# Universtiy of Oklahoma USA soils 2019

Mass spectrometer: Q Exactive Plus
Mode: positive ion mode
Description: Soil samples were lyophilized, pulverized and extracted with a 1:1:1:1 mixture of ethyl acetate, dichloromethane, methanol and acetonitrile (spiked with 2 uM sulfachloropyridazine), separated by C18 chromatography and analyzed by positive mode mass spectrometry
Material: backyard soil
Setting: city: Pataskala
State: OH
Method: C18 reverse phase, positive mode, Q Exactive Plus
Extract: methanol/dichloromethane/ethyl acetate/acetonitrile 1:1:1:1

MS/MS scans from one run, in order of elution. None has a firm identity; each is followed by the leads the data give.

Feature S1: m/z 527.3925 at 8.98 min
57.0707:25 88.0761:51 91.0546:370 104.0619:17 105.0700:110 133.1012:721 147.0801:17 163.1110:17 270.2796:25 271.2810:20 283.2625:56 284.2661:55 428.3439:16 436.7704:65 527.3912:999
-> Ion C28H56NaO7+, likely [M+Na]+ of C28H56O7; structure open.
Candidates for C28H56O7 [M+Na]+, with the chance of each: CCCCCCCCCCCCCCCCCC(=O)OCCOCCOCCOCCOCCO: 0.18; CCCCCCCCCCCCCCCC(=O)OCCOCCOCCOCCOCCOCC: 0.09; something else: 0.73
Peak assignments: 91.0546 C7H7+; 105.0700 C8H9+; 133.1012 C10H13+; 283.2625 C18H35O2+; 527.3912 C28H56NaO7+ precursor

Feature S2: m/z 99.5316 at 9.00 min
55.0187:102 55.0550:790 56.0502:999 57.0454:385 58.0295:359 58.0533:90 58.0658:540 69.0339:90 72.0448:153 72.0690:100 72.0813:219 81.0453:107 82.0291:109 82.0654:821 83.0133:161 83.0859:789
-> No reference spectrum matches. No formula scored well.

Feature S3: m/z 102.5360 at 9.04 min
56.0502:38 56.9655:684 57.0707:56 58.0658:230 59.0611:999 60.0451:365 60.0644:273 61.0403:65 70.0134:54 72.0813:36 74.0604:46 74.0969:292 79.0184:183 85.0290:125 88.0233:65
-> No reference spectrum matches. No formula scored well.

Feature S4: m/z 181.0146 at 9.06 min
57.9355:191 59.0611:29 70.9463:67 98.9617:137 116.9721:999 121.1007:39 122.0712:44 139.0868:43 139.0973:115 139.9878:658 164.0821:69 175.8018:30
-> Reads as inorganic or metal-containing ion.

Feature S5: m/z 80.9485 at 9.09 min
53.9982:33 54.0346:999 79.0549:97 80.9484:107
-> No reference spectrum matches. No formula scored well.

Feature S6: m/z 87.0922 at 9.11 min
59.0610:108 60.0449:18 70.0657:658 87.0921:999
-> Tentatively Piperazine, C1CNCCN1 (C4H10N2, [M+H]+).
Candidates for C4H10N2 [M+H]+, with the chance of each: Piperazine, C1CNCCN1: 0.69; pyrrolidin-3-amine, NC1CCNC1: 0.04; something else: 0.27
Peak assignments: 59.0610 C2H7N2+ (C2H4 lost); 70.0657 C4H8N+ (NH3 lost); 87.0921 C4H11N2+ precursor

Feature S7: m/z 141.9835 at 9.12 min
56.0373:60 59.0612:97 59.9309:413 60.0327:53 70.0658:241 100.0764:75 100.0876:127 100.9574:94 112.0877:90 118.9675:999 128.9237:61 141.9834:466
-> Reads as inorganic or metal-containing ion. This scan alone may not settle the call.

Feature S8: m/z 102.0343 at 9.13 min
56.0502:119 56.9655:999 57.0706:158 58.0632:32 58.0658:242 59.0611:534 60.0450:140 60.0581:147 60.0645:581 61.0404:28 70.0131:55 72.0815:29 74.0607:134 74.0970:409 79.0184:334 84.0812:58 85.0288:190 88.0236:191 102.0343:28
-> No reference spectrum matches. No formula scored well.
